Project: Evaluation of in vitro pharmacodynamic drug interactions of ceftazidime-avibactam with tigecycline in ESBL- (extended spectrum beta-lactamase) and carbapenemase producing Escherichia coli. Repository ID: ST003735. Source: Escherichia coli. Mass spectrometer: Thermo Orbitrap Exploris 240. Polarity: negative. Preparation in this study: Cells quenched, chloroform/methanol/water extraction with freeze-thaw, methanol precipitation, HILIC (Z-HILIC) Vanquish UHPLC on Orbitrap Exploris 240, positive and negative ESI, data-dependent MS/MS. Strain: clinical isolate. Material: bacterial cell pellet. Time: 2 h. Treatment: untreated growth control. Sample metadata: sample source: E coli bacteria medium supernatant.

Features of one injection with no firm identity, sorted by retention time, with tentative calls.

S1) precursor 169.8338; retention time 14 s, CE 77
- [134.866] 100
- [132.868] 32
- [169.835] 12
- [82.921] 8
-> Likely inorganic or metal-containing ion. A better scan would help confirm this. Confidence 0.78.

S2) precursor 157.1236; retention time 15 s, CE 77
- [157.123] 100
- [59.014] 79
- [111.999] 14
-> Likely formula C9H18O2 ([M-H]-, ion C9H17O2-). Confidence 0.75. The spectrum may be mixed.
Peaks: 157.123 C9H17O2- (precursor) | 59.014 C2H3O2- loss of C7H14

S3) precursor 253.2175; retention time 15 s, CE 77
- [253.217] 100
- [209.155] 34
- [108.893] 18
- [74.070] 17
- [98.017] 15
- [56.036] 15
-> Tentatively the lipid FA 16:1 (C16H30O2, [M-H]-).

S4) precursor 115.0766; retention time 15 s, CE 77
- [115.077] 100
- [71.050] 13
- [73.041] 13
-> The ion is C6H11O2-. A better scan would help confirm this. Confidence 0.93.
Ranked candidates for C6H12O2 [M-H]-: 28% hexanoate, CCCCCC(=O)O | 6% CCC(C)CC(=O)O | 5% 4-Methylvaleric acid, CC(C)CCC(=O)O | 61% something else
Peaks: 115.077 C6H11O2- (precursor) | 71.050 C4H7O- loss of C2H4O

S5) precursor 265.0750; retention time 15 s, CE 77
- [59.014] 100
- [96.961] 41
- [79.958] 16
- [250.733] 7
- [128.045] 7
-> The ion is C10H17O6S-. A better scan would help confirm this. Confidence 0.92.
Peaks: 96.961 HO4S- loss of C10H16O2 | 59.014 C2H3O2-

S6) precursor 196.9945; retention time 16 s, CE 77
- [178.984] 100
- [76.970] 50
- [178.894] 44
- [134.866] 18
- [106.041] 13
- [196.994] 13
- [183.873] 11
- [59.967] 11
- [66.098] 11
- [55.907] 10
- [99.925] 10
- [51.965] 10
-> Likely inorganic or metal-containing ion. Confidence 0.80.

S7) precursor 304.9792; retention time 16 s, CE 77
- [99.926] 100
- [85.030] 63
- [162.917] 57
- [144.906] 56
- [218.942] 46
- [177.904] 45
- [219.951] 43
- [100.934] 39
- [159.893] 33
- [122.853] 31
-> Likely inorganic or metal-containing ion. Confidence 0.80.

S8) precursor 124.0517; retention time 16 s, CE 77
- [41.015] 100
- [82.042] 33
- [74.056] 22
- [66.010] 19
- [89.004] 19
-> Likely formula C5H7N3O ([M-H]-, ion C5H6N3O-). Confidence 0.78. The spectrum may be mixed.
Peaks: 82.042 C3H4N3- loss of C2H2O

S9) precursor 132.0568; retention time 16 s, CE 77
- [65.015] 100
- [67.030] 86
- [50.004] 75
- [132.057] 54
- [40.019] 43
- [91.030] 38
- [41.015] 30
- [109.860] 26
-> Likely formula C7H7N3 ([M-H]-, ion C7H6N3-). A better scan would help confirm this. Confidence 0.82.
Peaks: 132.057 C7H6N3- (precursor) | 91.030 C5H3N2- loss of C2H3N | 67.030 C3H3N2- loss of C4H3N | 65.015 C3HN2- loss of C4H5N | 50.004 C3N- loss of C4H6N2 | 40.019 C2H2N- loss of C5H4N2

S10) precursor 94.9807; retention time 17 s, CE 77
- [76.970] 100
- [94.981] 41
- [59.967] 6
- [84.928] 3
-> Likely formula CH4O3S ([M-H]-, ion CH3O3S-). Confidence 0.71.
Ranked candidates for CH4O3S [M-H]-: 21% Methanesulfonic acid, CS(=O)(=O)O | 4% C=S(=O)(O)O | 75% something else
Peaks: 94.981 CH3O3S- (precursor) | 76.970 CHO2S- loss of H2O

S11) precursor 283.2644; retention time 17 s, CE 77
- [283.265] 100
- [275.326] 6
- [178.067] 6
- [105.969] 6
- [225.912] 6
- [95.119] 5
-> Best ion formula, uncertain: C18H35O2-.

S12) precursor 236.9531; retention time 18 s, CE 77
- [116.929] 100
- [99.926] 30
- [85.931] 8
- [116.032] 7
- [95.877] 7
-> Likely inorganic or metal-containing ion. Confidence 0.80.

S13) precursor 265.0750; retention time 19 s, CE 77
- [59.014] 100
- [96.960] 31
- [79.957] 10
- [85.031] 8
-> Best ion formula, uncertain: C10H17O6S-. A better scan would help confirm this. Confidence 0.85.
Peaks: 96.960 HO4S- loss of C10H16O2 | 85.031 C4H5O2- loss of C6H12O4S | 59.014 C2H3O2-

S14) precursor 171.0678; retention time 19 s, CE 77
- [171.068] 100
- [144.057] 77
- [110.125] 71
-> Likely formula C9H8N4 ([M-H]-, ion C9H7N4-). A better scan would help confirm this. Confidence 0.85. The spectrum may be mixed.
Peaks: 171.068 C9H7N4- (precursor) | 144.057 C8H6N3- loss of HCN

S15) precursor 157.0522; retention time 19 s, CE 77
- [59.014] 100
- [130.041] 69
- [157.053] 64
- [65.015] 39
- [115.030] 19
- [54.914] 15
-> The ion is C8H5N4-. Confidence 0.99. The spectrum may be mixed.
Peaks: 157.053 C8H5N4- (precursor) | 130.041 C7H4N3- loss of HCN | 65.015 C3HN2- loss of C5H4N2
